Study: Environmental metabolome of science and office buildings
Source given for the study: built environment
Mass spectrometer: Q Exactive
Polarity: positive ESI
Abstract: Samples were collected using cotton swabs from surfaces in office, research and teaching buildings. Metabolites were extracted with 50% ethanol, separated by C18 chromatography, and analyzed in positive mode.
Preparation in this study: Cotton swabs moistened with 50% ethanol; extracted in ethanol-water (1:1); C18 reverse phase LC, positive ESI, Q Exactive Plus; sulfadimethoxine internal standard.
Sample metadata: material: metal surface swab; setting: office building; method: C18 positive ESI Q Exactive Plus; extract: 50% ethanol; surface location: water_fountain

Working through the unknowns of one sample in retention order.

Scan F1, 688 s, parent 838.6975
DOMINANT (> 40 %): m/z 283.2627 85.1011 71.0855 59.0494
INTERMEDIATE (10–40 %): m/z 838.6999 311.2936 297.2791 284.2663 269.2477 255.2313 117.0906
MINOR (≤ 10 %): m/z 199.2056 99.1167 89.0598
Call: By mass alone: 117.0906 C6H13O2+, 99.1167 C7H15+, 89.0598 C4H9O2+, 85.1011 C6H13+, 71.0855 C5H11+, 59.0494 C3H7O+.

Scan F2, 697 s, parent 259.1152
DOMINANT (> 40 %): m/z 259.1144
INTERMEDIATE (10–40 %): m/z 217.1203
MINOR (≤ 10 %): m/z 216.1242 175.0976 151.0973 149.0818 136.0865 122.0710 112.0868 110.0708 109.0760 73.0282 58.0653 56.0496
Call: By mass alone: 151.0973 C7H11N4+, 149.0818 C7H9N4+, 136.0865 C7H10N3+, 122.0710 C6H8N3+, 112.0868 C5H10N3+, 110.0708 C5H8N3+, 109.0760 C6H9N2+, 73.0282 C3H5O2+, 58.0653 C3H8N+, 56.0496 C3H6N+. Often a marker: 110.0708 (histidine immonium); isomers are possible.

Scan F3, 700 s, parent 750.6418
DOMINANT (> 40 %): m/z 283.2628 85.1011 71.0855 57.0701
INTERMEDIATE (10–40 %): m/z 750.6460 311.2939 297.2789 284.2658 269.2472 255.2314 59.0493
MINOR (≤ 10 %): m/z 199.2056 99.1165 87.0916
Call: By mass alone: 99.1165 C7H15+, 87.0916 C4H11N2+, 85.1011 C6H13+, 71.0855 C5H11+, 59.0493 C3H7O+, 57.0701 C4H9+.

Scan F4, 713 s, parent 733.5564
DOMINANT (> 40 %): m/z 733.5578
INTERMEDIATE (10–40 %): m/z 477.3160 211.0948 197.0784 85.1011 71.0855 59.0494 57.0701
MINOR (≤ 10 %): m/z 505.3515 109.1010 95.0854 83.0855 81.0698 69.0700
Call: Best ion formula, uncertain: C42H78NaO8+.
Annotated peaks: 733.5578: C42H78NaO8+ (precursor); 197.0784: C8H14NaO4+; 109.1010: C8H13+; 95.0854: C7H11+; 85.1011: C6H13+; 83.0855: C6H11+; 81.0698: C6H9+; 71.0855: C5H11+; 69.0700: C5H9+; 59.0494: C3H7O+; 57.0701: C4H9+

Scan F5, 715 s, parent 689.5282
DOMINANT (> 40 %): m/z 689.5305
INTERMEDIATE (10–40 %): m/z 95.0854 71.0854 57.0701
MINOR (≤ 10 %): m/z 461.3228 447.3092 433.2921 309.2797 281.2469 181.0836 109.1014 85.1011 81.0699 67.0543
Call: By mass alone: 109.1014 C8H13+, 95.0854 C7H11+, 85.1011 C6H13+, 81.0699 C6H9+, 71.0854 C5H11+, 67.0543 C5H7+, 57.0701 C4H9+.
